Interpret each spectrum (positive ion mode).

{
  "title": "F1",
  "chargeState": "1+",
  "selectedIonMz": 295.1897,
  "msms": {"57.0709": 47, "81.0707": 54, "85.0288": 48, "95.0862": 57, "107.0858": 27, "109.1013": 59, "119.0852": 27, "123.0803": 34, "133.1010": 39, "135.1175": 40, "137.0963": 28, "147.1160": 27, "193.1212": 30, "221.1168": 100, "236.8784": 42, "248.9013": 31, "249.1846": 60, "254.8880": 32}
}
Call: Ion formula C17H27O4+; adduct and structure open. Confidence 0.99. RT = 14.4 min Energy setting: 30.
Annotated peaks: 57.0709 = C4H9+; 81.0707 = C6H9+; 85.0288 = C4H5O2+; 95.0862 = C7H11+; 107.0858 = C8H11+; 109.1013 = C8H13+; 119.0852 = C9H11+; 123.0803 = C8H11O+; 133.1010 = C10H13+; 135.1175 = C10H15+; 137.0963 = C9H13O+

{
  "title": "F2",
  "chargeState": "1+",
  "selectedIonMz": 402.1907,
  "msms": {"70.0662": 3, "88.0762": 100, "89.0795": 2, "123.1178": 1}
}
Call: Best ion formula, uncertain: C22H28NO6+. Confidence 0.54. RT = 14.1 min Energy setting: 30.
Annotated peaks: 88.0762 = C4H10NO+

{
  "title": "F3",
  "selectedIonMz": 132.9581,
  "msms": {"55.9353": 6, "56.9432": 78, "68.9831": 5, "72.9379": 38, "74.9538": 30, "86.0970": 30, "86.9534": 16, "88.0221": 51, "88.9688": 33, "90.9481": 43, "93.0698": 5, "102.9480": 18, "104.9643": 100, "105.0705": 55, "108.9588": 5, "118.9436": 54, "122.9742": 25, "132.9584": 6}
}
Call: Reads as inorganic or metal-containing ion. Confidence 0.80. RT = 14.3 min Energy setting: 30.

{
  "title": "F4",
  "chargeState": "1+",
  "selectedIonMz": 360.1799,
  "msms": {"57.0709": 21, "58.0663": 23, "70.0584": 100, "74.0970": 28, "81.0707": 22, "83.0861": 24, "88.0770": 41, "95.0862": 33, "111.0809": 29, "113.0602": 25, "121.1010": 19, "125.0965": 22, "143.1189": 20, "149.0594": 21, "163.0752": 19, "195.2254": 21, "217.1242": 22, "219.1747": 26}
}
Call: Best ion formula, uncertain: C20H26NO5+. This scan alone may not settle the call. Confidence 0.72. RT = 14.3 min Energy setting: 30.
Annotated peaks: 57.0709 = C4H9+; 58.0663 = C3H8N+; 74.0970 = C4H12N+; 81.0707 = C6H9+; 83.0861 = C6H11+; 88.0770 = C4H10NO+; 95.0862 = C7H11+; 111.0809 = C7H11O+; 113.0602 = C6H9O2+; 121.1010 = C9H13+; 125.0965 = C8H13O+; 149.0594 = C9H9O2+; 163.0752 = C10H11O2+; 219.1747 = C15H23O+

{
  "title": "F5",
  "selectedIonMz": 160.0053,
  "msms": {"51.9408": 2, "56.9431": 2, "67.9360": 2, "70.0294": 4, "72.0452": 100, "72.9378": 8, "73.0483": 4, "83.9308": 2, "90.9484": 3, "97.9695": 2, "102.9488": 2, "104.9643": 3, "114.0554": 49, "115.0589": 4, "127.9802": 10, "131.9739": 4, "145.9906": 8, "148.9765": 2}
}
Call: Reads as inorganic or metal-containing ion. Confidence 0.80. RT = 14.4 min Energy setting: 30.

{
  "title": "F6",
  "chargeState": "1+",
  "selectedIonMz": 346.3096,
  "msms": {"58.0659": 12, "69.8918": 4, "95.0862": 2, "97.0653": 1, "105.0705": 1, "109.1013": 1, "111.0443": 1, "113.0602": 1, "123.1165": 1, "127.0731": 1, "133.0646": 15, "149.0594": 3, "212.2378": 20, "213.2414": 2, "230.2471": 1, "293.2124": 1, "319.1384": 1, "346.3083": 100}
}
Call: By mass alone: 113.0602 C6H9O2+, 111.0443 C6H7O2+, 109.1013 C8H13+, 105.0705 C8H9+, 97.0653 C6H9O+, 95.0862 C7H11+, 58.0659 C3H8N+. Formula: undetermined. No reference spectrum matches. RT = 14.2 min Energy setting: 30.

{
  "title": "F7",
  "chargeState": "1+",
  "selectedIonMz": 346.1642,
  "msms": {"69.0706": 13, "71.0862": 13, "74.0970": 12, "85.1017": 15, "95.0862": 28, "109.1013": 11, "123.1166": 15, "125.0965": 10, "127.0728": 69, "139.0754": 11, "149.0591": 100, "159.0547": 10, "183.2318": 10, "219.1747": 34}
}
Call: By mass alone: 125.0965 C8H13O+, 109.1013 C8H13+, 95.0862 C7H11+, 85.1017 C6H13+, 74.0970 C4H12N+, 71.0862 C5H11+, 69.0706 C5H9+. Formula: undetermined. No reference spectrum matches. RT = 14.1 min Energy setting: 30.

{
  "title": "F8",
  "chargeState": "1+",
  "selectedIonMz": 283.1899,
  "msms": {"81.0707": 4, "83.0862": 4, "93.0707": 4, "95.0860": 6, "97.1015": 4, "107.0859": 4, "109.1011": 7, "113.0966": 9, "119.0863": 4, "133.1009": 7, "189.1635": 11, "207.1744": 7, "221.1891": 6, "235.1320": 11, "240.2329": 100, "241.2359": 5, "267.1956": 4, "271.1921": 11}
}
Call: By mass alone: 113.0966 C7H13O+, 109.1011 C8H13+, 95.0860 C7H11+. Formula: undetermined. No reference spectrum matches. RT = 14.0 min Energy setting: 30.

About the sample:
Organism: Homo sapiens
Instrument: Agilent 6545 QTOF
Preparation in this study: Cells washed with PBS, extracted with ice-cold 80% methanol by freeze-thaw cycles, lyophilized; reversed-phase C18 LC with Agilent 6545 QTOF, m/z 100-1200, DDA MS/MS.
Run details: genotype: KDM2B knockdown (shKDM2B); strain: MDA-MB-231; material: breast cancer cells; extract: 80% methanol; chromatography: Reversed phase; Agilent InfityLab Poroshell 120 SB-C18 (100 x 2.1mm, 2.7um)
Data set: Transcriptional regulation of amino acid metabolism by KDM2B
